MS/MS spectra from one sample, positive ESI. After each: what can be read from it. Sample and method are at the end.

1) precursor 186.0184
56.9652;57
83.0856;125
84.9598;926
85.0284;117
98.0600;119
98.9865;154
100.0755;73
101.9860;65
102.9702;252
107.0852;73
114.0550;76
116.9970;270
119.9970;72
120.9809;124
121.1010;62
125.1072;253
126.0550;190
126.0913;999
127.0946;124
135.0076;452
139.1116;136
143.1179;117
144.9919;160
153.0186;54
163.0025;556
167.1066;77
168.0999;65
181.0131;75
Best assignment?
No confident formula. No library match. tR 3.0 min.

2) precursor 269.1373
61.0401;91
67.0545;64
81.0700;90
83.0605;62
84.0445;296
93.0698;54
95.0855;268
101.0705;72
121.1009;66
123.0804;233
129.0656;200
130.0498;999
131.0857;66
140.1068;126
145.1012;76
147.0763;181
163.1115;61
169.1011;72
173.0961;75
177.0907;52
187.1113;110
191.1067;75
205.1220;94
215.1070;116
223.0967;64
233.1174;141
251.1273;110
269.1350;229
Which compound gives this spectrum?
Tentative composition C14H21O5+. This scan alone may not settle the call. Some main peaks are unassigned, so the spectrum may be mixed. tR 3.0 min.

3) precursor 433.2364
60.0813;113 (C3H10N+)
61.0400;82
67.0545;94 (C5H7+)
81.0700;72 (C6H9+)
85.0284;661 (C4H5O2+)
86.0965;64 (C5H12N+)
93.0698;290 (C7H9+)
95.0491;109 (C6H7O+)
95.0854;109 (C7H11+)
109.1011;72 (C8H13+)
111.0804;672 (C7H11O+)
121.0646;108 (C8H9O+)
123.0806;84 (C8H11O+)
123.1169;87 (C9H15+)
130.0860;157 (C6H12NO2+)
139.0753;999 (C8H11O2+)
141.0181;70 (C6H5O4+)
144.1018;123 (C7H14NO2+)
151.1116;115 (C10H15O+)
155.1066;69 (C9H15O2+)
157.0856;162 (C8H13O3+)
161.1324;69 (C12H17+)
169.1223;76 (C10H17O2+)
221.1536;198 (C14H21O2+)
239.1636;91 (C14H23O3+)
253.1429;190 (C14H21O4+)
257.1358;393 (C17H21S+)
433.2361;487 (precursor)
Identity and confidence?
Likely formula C20H36N2O6S ([M+H]+, ion C20H37N2O6S+). This scan alone may not settle the call. tR 3.0 min.
Chance of each structure for C20H36N2O6S [M+H]+: CCCCCC=CC(CC(=O)OC(CC(=O)[O-])C[N+](C)(C)C)SCC(N)C(=O)O (in silico) (0.12); CCCCCC=CC(CC(=O)OC(CCC(=O)[O-])[N+](C)(C)C)SCC(N)C(=O)O (in silico) (0.03); something else (0.85)

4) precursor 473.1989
165.0909;163 (C10H13O2+)
170.0920;44
279.1558;145 (C14H24NaO4+)
297.1664;999 (C14H26NaO5+)
298.1695;68
473.2014;71 (precursor)
Identity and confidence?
Likely formula C20H34O11 ([M+Na]+, ion C20H34NaO11+). tR 3.1 min.

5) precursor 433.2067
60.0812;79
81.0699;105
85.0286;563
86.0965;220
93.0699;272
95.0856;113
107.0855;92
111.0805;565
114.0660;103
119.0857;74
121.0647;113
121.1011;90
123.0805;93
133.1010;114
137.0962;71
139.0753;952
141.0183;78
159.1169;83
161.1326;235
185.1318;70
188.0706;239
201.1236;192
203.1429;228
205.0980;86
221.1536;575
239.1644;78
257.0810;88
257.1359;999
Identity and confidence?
By mass alone: 161.1326 C12H17+, 159.1169 C12H15+, 141.0183 C6H5O4+, 137.0962 C9H13O+, 133.1010 C10H13+, 123.0805 C8H11O+, 121.1011 C9H13+, 121.0647 C8H9O+, 119.0857 C9H11+, 114.0660 C4H8N3O+, 111.0805 C7H11O+, 107.0855 C8H11+, 95.0856 C7H11+, 93.0699 C7H9+, 86.0965 C5H12N+, 85.0286 C4H5O2+, 81.0699 C6H9+, 60.0812 C3H10N+. Commonly read as 86.0965 (leucine or isoleucine immonium), 85.0286 (the acylcarnitine marker), though other structures fit. No confident formula. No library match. tR 3.1 min.

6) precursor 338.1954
60.0812;126 (C3H10N+)
81.0701;61 (C6H9+)
85.0285;999 (C4H5O2+)
86.0963;66 (C5H12N+)
116.0711;60 (C5H10NO2+)
120.0807;128 (C8H10N+)
123.1167;65 (C9H15+)
131.0497;65 (C9H7O+)
134.0810;183 (C5H12NO3+)
137.0601;50 (C8H9O2+)
146.0269;111
160.0287;57
163.0754;69 (C10H11O2+)
177.0912;304 (C11H13O2+)
191.0709;57 (C11H11O3+)
202.0749;50
207.0803;175 (C15H11O+)
233.0955;66
237.0438;58
251.1062;324
252.1098;73
255.0536;251
273.0653;181
277.0842;75
279.1223;130 (C15H19O5+ (loss of C3H9N))
295.0966;151
296.0980;52
338.1997;540 (precursor)
Which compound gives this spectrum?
Likely formula C18H27NO5 ([M+H]+, ion C18H28NO5+). This scan alone may not settle the call. tR 3.1 min.

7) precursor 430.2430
61.0400;44
81.0700;113 (C6H9+)
84.0809;98 (C5H10N+ tetrahydropyridinium (piperidine type))
102.0911;43 (C5H12NO+)
105.0697;45 (C8H9+)
114.0663;94
115.0387;100 (C5H7O3+)
123.1166;290 (C9H15+)
133.1012;113 (C10H13+)
159.0652;274 (C7H11O4+)
159.1172;48 (C12H15+)
173.1317;40 (C13H17+)
176.0917;44 (C7H14NO4+)
177.0914;84 (C11H13O2+)
216.1232;999 (C10H18NO4+)
217.1256;42
219.1376;55 (C14H19O2+)
237.1482;42 (C14H21O3+)
253.1408;193
254.1435;88
255.1017;83
255.1577;161
430.2421;234 (precursor)
Annotation?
Likely COC(=O)CCC(=O)OCCN1C(C)(C)CC(OC(=O)CCC(=O)OC)CC1(C)C (C21H35NO8, [M+H]+). This scan alone may not settle the call. tR 3.1 min.
Chance of each structure for C21H35NO8 [M+H]+: COC(=O)CCC(=O)OCCN1C(C)(C)CC(OC(=O)CCC(=O)OC)CC1(C)C (0.73); something else (0.27)

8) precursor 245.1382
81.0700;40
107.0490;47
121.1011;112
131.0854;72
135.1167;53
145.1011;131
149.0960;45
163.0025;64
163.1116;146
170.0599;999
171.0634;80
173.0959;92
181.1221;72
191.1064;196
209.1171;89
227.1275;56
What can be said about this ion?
Likely formula C12H20O5 ([M+H]+, ion C12H21O5+). Some main peaks are unassigned, so the spectrum may be mixed. tR 3.1 min.

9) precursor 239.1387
61.0400;63
67.0545;43 (C5H7+)
81.0700;59 (C6H9+)
83.0857;44 (C6H11+)
84.0807;67 (C5H10N+)
89.0598;84
91.0540;55 (C7H7+)
93.0698;47 (C7H9+)
95.0854;50 (C7H11+)
105.0333;94 (C7H5O+)
105.0697;52 (C8H9+)
114.0662;73
119.0853;49 (C9H11+)
123.0801;43 (C8H11O+)
130.0860;50 (C6H12NO2+)
133.1013;49 (C10H13+)
134.0963;999 (C9H12N+)
135.0996;149
159.1168;59
163.0754;60 (C10H11O2+ (loss of C2H8N2O))
175.1115;41
177.0909;46 (C11H13O2+ (loss of CH6N2O))
181.0863;49 (C10H13O3+ (loss of C2H6N2))
194.1172;67 (C11H16NO2+ (loss of CH3NO))
195.1487;47 (C11H19N2O+ (loss of CO2))
197.1286;254 (C10H17N2O2+ (loss of C2H2O))
205.1226;98
239.1415;121 (precursor)
What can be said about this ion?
Likely formula C12H18N2O3 ([M+H]+, ion C12H19N2O3+). tR 3.1 min.
Chance of each structure for C12H18N2O3 [M+H]+: CC(=O)NC(CCCCn1cccc1)C(=O)O (in silico) (0.20); something else (0.80)

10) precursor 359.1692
55.0546;66 (C4H7+)
57.0703;192 (C4H9+)
69.0702;87 (C5H9+)
72.0810;756
81.0701;135 (C6H9+)
85.0284;192 (C4H5O2+)
89.1073;999
95.0854;121 (C7H11+)
109.1012;41 (C8H13+)
114.0660;419
121.1010;229 (C9H13+)
123.1167;855 (C9H15+)
132.0764;172
135.1169;46 (C10H15+)
137.1324;130 (C10H17+)
141.0182;232 (C6H5O4+)
147.1167;175 (C11H15+)
151.1115;79 (C10H15O+)
165.1274;281 (C11H17O+)
170.0600;73
179.1064;47 (C11H15O2+)
183.1010;75 (C10H15O3+)
183.1379;323 (C11H19O2+)
273.0313;44
305.1365;82
341.1584;131 (C17H25O7+ (loss of H2O))
Which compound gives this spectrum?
Tentative composition C17H27O8+. This spectrum alone may not be enough to confirm it. tR 3.1 min.

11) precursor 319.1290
55.0547;48 (C4H7+)
60.0811;176 (C3H10N+)
61.0401;48
69.0702;76 (C5H9+)
81.0702;87 (C6H9+)
85.0285;999 (C4H5O2+)
107.0493;48 (C7H7O+)
115.0576;886
116.0605;79
125.0961;46 (C8H13O+)
130.0495;83 (C5H8NO3+)
139.1117;89 (C9H15O+)
144.1012;43 (C7H14NO2+)
157.0682;46
159.0653;91 (C7H11O4+)
203.0697;44 (C12H11O3+)
241.0968;151 (C14H13N2O2+ (loss of C2H6O3))
256.0958;120 (C15H14NO3+ (loss of CH5NO2))
260.0229;42
283.1070;161 (C16H15N2O3+ (loss of 2 H2O))
What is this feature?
[M+H]+ of C16H18N2O5; best candidate, uncertain: 2-[3-(1H-indol-3-yl)propanoylamino]pentanedioic acid, O=C(O)CCC(NC(=O)CCc1c[nH]c2ccccc12)C(=O)O. This scan alone may not settle the call. tR 3.1 min.
Chance of each structure for C16H18N2O5 [M+H]+: 2-[3-(1H-indol-3-yl)propanoylamino]pentanedioic acid, O=C(O)CCC(NC(=O)CCc1c[nH]c2ccccc12)C(=O)O (0.59); 2-(3-indol-1-ylpropanoylamino)pentanedioic acid, O=C(O)CCC(NC(=O)CCn1ccc2ccccc21)C(=O)O (0.03); something else (0.38)

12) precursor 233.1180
61.0401;82
67.0545;59 (C5H7+)
69.0701;54 (C5H9+)
79.0542;54 (C6H7+)
81.0699;159 (C6H9+)
91.0542;132 (C7H7+)
97.0648;172 (C6H9O+)
105.0699;70 (C8H9+)
107.0856;89 (C8H11+)
109.0647;132 (C7H9O+)
109.1012;212 (C8H13+)
127.0747;47 (C7H11O2+)
133.1010;174 (C10H13+)
137.0597;999 (C8H9O2+ (loss of C6H8O))
151.1120;84 (C10H15O+ (loss of C4H2O2))
158.0959;67
163.0753;96 (C10H11O2+ (loss of C4H6O))
168.9461;54
173.0957;58 (C12H13O+ (loss of C2H4O2))
174.0911;112
177.0907;129 (C11H13O2+ (loss of C3H4O))
186.0910;288
187.0943;74
187.1115;78 (C13H15O+ (loss of CH2O2))
189.0910;583 (C12H13O2+ (loss of C2H4O))
191.1065;206 (C12H15O2+ (loss of C2H2O))
215.1067;559 (C14H15O2+ (loss of H2O))
233.1168;530 (precursor)
Identity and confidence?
Likely formula C14H16O3 ([M+H]+, ion C14H17O3+). tR 3.2 min.

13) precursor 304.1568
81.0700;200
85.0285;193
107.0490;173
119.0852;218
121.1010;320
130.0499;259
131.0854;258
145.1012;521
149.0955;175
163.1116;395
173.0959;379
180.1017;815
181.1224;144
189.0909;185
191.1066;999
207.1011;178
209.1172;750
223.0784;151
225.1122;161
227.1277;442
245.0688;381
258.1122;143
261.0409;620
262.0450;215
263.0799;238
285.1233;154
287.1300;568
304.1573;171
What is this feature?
Neutral losses: NH3 to 287.1300. Tentative formulas, best first: C14H26NO4S+, score 0.87. Assuming C14H26NO4S+: fragments: 287.1300 C14H23O4S+, 227.1277 C12H19O4+, 225.1122 C12H17O4+, 223.0784 C12H15O2S+, 209.1172 C12H17O3+, 207.1011 C12H15O3+, 191.1066 C12H15O2+, 189.0909 C12H13O2+, 181.1224 C11H17O2+, 180.1017 C10H14NO2+, 173.0959 C12H13O+, 163.1116 C11H15O+, 149.0955 C10H13O+, 145.1012 C11H13+, 131.0854 C10H11+, 121.1010 C9H13+, 119.0852 C9H11+, 107.0490 C7H7O+, 85.0285 C4H5O2+, 81.0700 C6H9+. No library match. tR 3.2 min.

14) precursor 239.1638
67.0545;79 (C5H7+)
70.0654;95
81.0702;97 (C6H9+)
89.0596;123
91.0544;85 (C7H7+)
93.0697;80 (C7H9+)
95.0854;170 (C7H11+)
105.0334;90 (C7H5O+)
105.0698;124 (C8H9+)
119.0854;111 (C9H11+)
123.0802;70 (C8H11O+)
133.1011;148 (C10H13+)
134.0963;999
137.0964;61 (C9H13O+)
147.0802;110
161.0961;69 (C11H13O+ (loss of C3H10O2))
161.1323;116 (C12H17+ (loss of C2H6O3))
166.1227;96
175.1114;126 (C12H15O+ (loss of C2H8O2))
175.1480;123 (C13H19+ (loss of CH2O2 + H2O))
193.0856;70
193.1584;82 (C13H21O+ (loss of CH2O2))
197.1287;237
198.1121;72
203.1435;113 (C14H19O+ (loss of 2 H2O))
212.1272;64
221.1531;195 (C14H21O2+ (loss of H2O))
239.1641;127 (precursor)
What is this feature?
Ion formula C14H23O3+; adduct and structure open. tR 3.3 min.

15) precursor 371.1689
60.0812;104
61.0400;85
67.0545;97 (C5H7+)
69.0702;70 (C5H9+)
71.0859;142 (C5H11+)
79.0544;176 (C6H7+)
81.0700;211 (C6H9+)
85.0285;396 (C4H5O2+)
91.0542;55 (C7H7+)
93.0698;318 (C7H9+)
95.0854;82 (C7H11+)
97.0647;55 (C6H9O+)
98.0600;314
99.0804;186 (C6H11O+)
107.0855;338 (C8H11+)
121.1012;166 (C9H13+)
131.0857;75 (C10H11+)
133.1012;66 (C10H13+)
135.1169;137 (C10H15+)
149.0960;192 (C10H13O+)
149.1325;999 (C11H17+)
159.1170;72 (C12H15+)
167.1431;133 (C11H19O+)
177.1269;123 (C12H17O+)
195.1377;103 (C12H19O2+)
197.0809;493 (C10H13O4+)
223.0603;89 (C11H11O5+)
293.1376;97 (C16H21O5+ (loss of C2H6O3))
What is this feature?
Tentative composition C18H27O8+. This ion alone may not settle the call. tR 3.3 min.

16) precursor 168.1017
67.0545;151 (C5H7+)
69.0701;53 (C5H9+ (loss of C4H5NO2))
79.0543;103 (C6H7+ (loss of C3H7NO2))
81.0700;219 (C6H9+ (loss of C3H5NO2))
83.0491;63 (C5H7O+ (loss of C4H7NO))
84.9597;353
85.0648;73 (C5H9O+ (loss of C4H5NO))
91.0541;179 (C7H7+ (loss of C2H7NO2))
93.0699;159 (C7H9+ (loss of C2H5NO2))
95.0856;64 (C7H11+ (loss of C2H3NO2))
102.9702;90
105.0698;250 (C8H9+ (loss of CH5NO2))
107.0854;538 (C8H11+ (loss of CH3NO2))
108.0807;561 (C7H10N+ (loss of C2H4O2))
109.1011;586 (C8H13+ (loss of CHNO2))
114.0661;92
121.0647;254 (C8H9O+ (loss of CH5NO))
121.1011;86
122.0690;52
123.1167;136
124.0504;187
126.0546;83 (C6H8NO2+ (loss of C3H6))
133.1011;999
142.0611;83
149.0959;66
150.0906;59 (C9H12NO+ (loss of H2O))
151.1116;477
168.1009;123 (precursor)
Identity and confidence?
Ion formula C9H14NO2+; adduct and structure open. tR 3.4 min.

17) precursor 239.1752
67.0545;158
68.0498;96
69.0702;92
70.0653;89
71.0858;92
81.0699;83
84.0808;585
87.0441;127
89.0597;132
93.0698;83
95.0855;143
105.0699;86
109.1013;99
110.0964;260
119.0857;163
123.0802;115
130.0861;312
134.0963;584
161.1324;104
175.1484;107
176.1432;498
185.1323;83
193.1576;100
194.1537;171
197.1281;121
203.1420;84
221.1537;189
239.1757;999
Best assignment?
Neutral losses: C3H6 to 197.1281, CH3NO to 194.1537. Tentative formulas, best first: C13H23N2O2+, score 0.61. Assuming C13H23N2O2+: peaks explained: 197.1281 C10H17N2O2+, 194.1537 C12H20NO+, 176.1432 C12H18N+, 161.1324 C12H17+, 134.0963 C9H12N+, 130.0861 C6H12NO2+, 123.0802 C8H11O+, 119.0857 C9H11+, 110.0964 C7H12N+, 109.1013 C8H13+, 105.0699 C8H9+, 95.0855 C7H11+, 93.0698 C7H9+, 87.0441 C4H7O2+, 84.0808 C5H10N+, 81.0699 C6H9+, 71.0858 C5H11+, 70.0653 C4H8N+, 69.0702 C5H9+, 68.0498 C4H6N+, 67.0545 C5H7+. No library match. tR 3.4 min.

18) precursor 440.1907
61.8909;56
72.0813;125 (C4H10N+)
79.0886;64
81.0342;71 (C5H5O+)
84.0812;59 (C5H10N+)
107.0855;71 (C8H11+)
121.1016;96 (C9H13+)
123.0440;150 (C7H7O2+)
143.1075;68 (C8H15O2+)
170.0923;79
205.0857;88 (C12H13O3+)
247.0967;118 (C14H15O4+)
247.1713;76
264.1595;999 (C15H22NO3+)
318.1215;68
398.3097;69
Identity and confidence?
Tentative composition C21H30NO9+. tR 3.4 min.

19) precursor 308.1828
59.0496;235 (C3H7O+)
60.0812;96 (C3H10N+)
67.0545;170 (C5H7+)
81.0700;529 (C6H9+)
85.0284;731 (C4H5O2+)
91.0541;41 (C7H7+)
95.0856;44 (C7H11+)
105.0699;76 (C8H9+)
107.0104;88
119.0854;321 (C9H11+)
123.1167;843 (C9H15+)
124.1200;48
137.0597;175 (C8H9O2+)
141.1273;653 (C9H17O+)
147.0803;166 (C10H11O+)
165.0911;136 (C10H13O2+)
230.0970;80
244.1125;229
245.1156;154
249.1097;999
250.1138;82
290.1167;190
291.1217;156
308.1840;429 (precursor)
Which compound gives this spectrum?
Tentative composition C17H26NO4+. tR 3.4 min.

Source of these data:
Sample origin: Homo sapiens
Mass spectrometer: Q Exactive
Study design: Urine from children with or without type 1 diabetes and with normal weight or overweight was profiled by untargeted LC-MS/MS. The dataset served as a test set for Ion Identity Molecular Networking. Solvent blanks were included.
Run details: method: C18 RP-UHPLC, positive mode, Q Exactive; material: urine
Title: IIN - Seed Urine Data
